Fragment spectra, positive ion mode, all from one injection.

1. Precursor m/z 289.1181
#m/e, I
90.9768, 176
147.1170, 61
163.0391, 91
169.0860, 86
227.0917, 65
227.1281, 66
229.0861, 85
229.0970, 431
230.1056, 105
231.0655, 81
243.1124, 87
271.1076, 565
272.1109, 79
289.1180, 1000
Likely formula C15H16N2O4 ([M+H]+, ion C15H17N2O4+). Retention 164 s.
Peaks: 289.1180 precursor; 271.1076 C15H15N2O3+ loss of H2O; 243.1124 C14H15N2O2+ loss of CH2O2; 231.0655 C13H11O4+ loss of C2H6N2; 230.1056 C13H14N2O2+•; 229.0970 C13H13N2O2+ loss of C2H4O2; 229.0861 C14H13O3+ loss of CH4N2O; 169.0860 C9H13O3+ loss of C6H4N2O; 163.0391 C9H7O3+ loss of C6H10N2O; 147.1170 C11H15+ loss of C4H2N2O4

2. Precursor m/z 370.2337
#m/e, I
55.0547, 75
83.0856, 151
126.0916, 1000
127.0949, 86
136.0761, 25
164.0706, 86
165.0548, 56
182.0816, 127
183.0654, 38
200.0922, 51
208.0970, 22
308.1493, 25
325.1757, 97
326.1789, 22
Ion formula probably C18H32N3O5+. Another ion of the same compound would help confirm this. Retention 164 s.
Peaks: 325.1757 C16H25N2O5+ loss of C2H7N; 200.0922 C9H14NO4+ loss of C9H18N2O; 182.0816 C9H12NO3+ loss of C9H20N2O2; 165.0548 C9H9O3+; 164.0706 C9H10NO2+; 126.0916 C7H12NO+; 83.0856 C6H11+; 55.0547 C4H7+

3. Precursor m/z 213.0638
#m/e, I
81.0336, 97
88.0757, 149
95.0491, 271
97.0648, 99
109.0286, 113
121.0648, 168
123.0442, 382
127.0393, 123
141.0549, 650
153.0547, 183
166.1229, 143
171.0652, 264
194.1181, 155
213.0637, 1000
Low-mass fragments fit 171.0652 C8H11O4+, 153.0547 C8H9O3+, 141.0549 C7H9O3+, 123.0442 C7H7O2+, 121.0648 C8H9O+, 109.0286 C6H5O2+, 97.0648 C6H9O+, 95.0491 C6H7O+, 88.0757 C4H10NO+, 81.0336 C5H5O+. Formula: undetermined. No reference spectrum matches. Retention 166 s.

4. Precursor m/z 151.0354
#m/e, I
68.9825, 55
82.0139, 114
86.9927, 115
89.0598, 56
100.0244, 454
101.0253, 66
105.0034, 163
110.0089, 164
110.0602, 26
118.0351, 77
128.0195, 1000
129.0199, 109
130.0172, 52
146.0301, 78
Likely magnesium adduct ion: MgC5H7N2O2+. Retention 166 s.

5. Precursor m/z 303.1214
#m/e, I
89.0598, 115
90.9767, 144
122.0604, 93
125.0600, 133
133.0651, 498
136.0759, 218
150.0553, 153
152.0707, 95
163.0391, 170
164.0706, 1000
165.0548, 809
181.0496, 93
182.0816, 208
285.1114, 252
Mass differences fit H2O to 285.1114. Formula candidates: C11H20N4O4P+, score 0.87. Top candidate: [M+H]+ of C11H19N4O4P. If C11H20N4O4P+: assigned ions: 285.1114 C11H18N4O3P+, 136.0759 C8H10NO+, 133.0651 C9H9O+, 122.0604 C7H8NO+. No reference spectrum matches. Retention 166 s.

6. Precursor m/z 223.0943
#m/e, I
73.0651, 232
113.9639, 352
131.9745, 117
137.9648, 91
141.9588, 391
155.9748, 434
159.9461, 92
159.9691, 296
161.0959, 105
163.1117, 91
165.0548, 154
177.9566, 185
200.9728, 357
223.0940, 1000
Likely formula C10H16O4 ([M+Na]+, ion C10H16NaO4+). Some main peaks are unassigned, so the spectrum may be mixed. Retention 167 s.

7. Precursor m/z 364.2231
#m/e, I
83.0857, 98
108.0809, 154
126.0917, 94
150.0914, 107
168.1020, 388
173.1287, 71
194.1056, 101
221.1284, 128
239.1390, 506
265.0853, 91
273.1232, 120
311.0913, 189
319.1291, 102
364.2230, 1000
Likely formula C19H29N3O4 ([M+H]+, ion C19H30N3O4+). This scan alone may not settle the call. Retention 167 s.
Peaks: 364.2230 precursor; 239.1390 C12H19N2O3+ loss of C7H11NO; 221.1284 C12H17N2O2+ loss of C7H13NO2; 194.1056 C10H14N2O2+•; 173.1287 C8H17N2O2+ loss of C11H13NO2; 168.1020 C9H14NO2+ loss of C10H16N2O2; 150.0914 C9H12NO+; 126.0917 C7H12NO+; 108.0809 C7H10N+; 83.0857 C6H11+
Candidates for C19H29N3O4 [M+H]+, with the chance of each: Val-Val-Phe, CC(C)C(N)C(=O)NC(C(=O)NC(Cc1ccccc1)C(=O)O)C(C)C, p=7%; Val-Phe-Val, CC(C)C(N)C(=O)NC(Cc1ccccc1)C(=O)NC(C(=O)O)C(C)C, p=3%; none of these, p=90%

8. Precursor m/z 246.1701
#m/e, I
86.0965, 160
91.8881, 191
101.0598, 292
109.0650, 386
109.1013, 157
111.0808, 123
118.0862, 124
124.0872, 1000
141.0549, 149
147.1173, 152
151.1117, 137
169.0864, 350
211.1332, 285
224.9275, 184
Ion formula probably C12H24NO4+. Retention 167 s.
Peaks: 211.1332 C12H19O3+ loss of H2O + NH3; 169.0864 C9H13O3+ loss of C3H11NO; 151.1117 C10H15O+ loss of C2H9NO3; 147.1173 C11H15+ loss of CH9NO4; 111.0808 C7H11O+ loss of C5H13NO3; 109.1013 C8H13+ loss of C4H11NO4; 109.0650 C7H9O+ loss of C5H15NO3; 101.0598 C5H9O2+ loss of C7H15NO2

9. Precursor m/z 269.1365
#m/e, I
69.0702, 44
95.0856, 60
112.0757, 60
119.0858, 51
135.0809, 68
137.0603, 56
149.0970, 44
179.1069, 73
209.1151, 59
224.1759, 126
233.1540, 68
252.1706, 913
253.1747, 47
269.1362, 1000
Low-mass fragments fit 119.0858 C9H11+, 112.0757 C6H10NO+, 95.0856 C7H11+. Formula: undetermined. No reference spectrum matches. Retention 168 s.

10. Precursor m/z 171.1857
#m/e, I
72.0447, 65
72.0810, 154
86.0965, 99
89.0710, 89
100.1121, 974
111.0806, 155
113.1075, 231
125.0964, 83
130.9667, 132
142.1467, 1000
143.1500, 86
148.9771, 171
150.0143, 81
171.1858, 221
Likely formula C10H22N2 ([M+H]+, ion C10H23N2+). Retention 168 s.
Peaks: 171.1858 precursor; 113.1075 C6H13N2+ loss of C4H10; 100.1121 C6H14N+ loss of C4H9N; 86.0965 C5H12N+ loss of C5H11N; 72.0810 C4H10N+ loss of C6H13N
Candidates for C10H22N2 [M+H]+, with the chance of each: N,N,N',N'-tetraethylethene-1,2-diamine, CCN(C=CN(CC)CC)CC, p=15%; none of these, p=85%

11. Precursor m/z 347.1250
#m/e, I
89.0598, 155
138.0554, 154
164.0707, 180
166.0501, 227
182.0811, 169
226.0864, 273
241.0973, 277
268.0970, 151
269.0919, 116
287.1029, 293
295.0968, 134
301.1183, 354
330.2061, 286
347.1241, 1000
Ion formula probably C17H19N2O6+. This scan alone may not settle the call. Retention 169 s.
Peaks: 347.1241 precursor; 301.1183 C16H17N2O4+ loss of CH2O2; 287.1029 C15H15N2O4+ loss of C2H4O2; 269.0919 C15H13N2O3+ loss of C2H6O3; 268.0970 C16H14NO3+ loss of CH5NO3; 241.0973 C14H13N2O2+ loss of C3H6O4; 226.0864 C14H12NO2+ loss of C3H7NO4; 182.0811 C9H12NO3+ loss of C8H7NO3; 166.0501 C8H8NO3+ loss of C9H11NO3; 164.0707 C9H10NO2+ loss of C8H9NO4; 138.0554 C7H8NO2+; 89.0598 C4H9O2+
Candidates for C17H18N2O6 [M+H]+, with the chance of each: Miraxanthin V, O=C(O)C1=CC(=CC=NCCc2ccc(O)c(O)c2)CC(C(=O)O)N1, p=4%; O=C(O)C(Cc1ccccc1)NC(=O)C1C(=CCO)OC2CC(=O)N21 (in silico), p=4%; O=Cc1cc(CCC(=O)O)c(Cc2[nH]c(C=O)cc2CCC(=O)O)[nH]1, p=4%; none of these, p=88%

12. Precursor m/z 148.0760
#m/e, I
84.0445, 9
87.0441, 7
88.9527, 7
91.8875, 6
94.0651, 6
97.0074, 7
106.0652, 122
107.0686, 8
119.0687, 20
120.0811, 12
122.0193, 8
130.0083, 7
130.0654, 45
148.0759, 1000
Likely formula C9H9NO ([M+H]+, ion C9H10NO+). Retention 173 s.
Peaks: 148.0759 precursor; 130.0654 C9H8N+ loss of H2O; 120.0811 C8H10N+ loss of CO; 106.0652 C7H8N+ loss of C2H2O; 94.0651 C6H8N+ loss of C3H2O; 84.0445 C4H6NO+ loss of C5H4
Candidates for C9H9NO [M+H]+, with the chance of each: O=C1CCc2ccccc2N1, p=27%; Indole-3-carbinol, OCc1c[nH]c2ccccc12, p=4%; 2,3-dihydro-1H-quinolin-4-one, O=C1CCNc2ccccc21, p=3%; none of these, p=66%

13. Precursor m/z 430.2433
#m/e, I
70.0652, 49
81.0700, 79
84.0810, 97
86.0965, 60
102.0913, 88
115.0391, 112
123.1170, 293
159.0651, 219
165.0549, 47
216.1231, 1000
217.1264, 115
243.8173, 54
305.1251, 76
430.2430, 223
[M+H]+ of C21H35NO8, probably COC(=O)CCC(=O)OCCN1C(C)(C)CC(OC(=O)CCC(=O)OC)CC1(C)C. Retention 173 s.
Peaks: 430.2430 precursor; 216.1231 C10H18NO4+; 165.0549 C9H9O3+; 159.0651 C7H11O4+ from *CCOC(=O)CCC(=O)OC; 123.1170 C9H15+; 115.0391 C5H7O3+ from *C(=O)CCC(=O)OC; 102.0913 C5H12NO+; 86.0965 C5H12N+; 84.0810 C5H10N+ tetrahydropyridinium (piperidine type); 81.0700 C6H9+; 70.0652 C4H8N+
Candidates for C21H35NO8 [M+H]+, with the chance of each: COC(=O)CCC(=O)OCCN1C(C)(C)CC(OC(=O)CCC(=O)OC)CC1(C)C, p=75%; none of these, p=25%

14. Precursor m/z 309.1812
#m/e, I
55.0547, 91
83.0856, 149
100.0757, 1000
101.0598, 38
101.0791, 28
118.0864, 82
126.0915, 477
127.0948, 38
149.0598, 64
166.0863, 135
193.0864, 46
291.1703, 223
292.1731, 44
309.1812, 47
Ion formula C16H25N2O4+; adduct and structure open. This scan alone may not settle the call. Retention 173 s.
Peaks: 309.1812 precursor; 291.1703 C16H23N2O3+ loss of H2O; 193.0864 C11H13O3+ loss of C5H12N2O; 166.0863 C9H12NO2+ loss of C7H13NO2; 149.0598 C9H9O2+ loss of C7H16N2O2; 126.0915 C7H12NO+ loss of C9H13NO3; 118.0864 C5H12NO2+ loss of C11H13NO2; 100.0757 C5H10NO+; 83.0856 C6H11+; 55.0547 C4H7+

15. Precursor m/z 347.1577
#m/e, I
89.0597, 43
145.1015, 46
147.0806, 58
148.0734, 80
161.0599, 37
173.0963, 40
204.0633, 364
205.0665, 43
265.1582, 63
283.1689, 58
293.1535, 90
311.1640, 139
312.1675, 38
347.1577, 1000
Likely formula C16H24N2O5 ([M+Na]+, ion C16H24N2NaO5+). This scan alone may not settle the call. Retention 174 s.
Peaks: 347.1577 precursor; 204.0633 C9H11NNaO3+ loss of C7H13NO2; 173.0963 C12H13O+ loss of C4H11N2NaO4; 161.0599 C10H9O2+ loss of C6H15N2NaO3; 148.0734 C7H11NNaO+ loss of C9H13NO4; 147.0806 C10H11O+; 145.1015 C11H13+; 89.0597 C4H9O2+
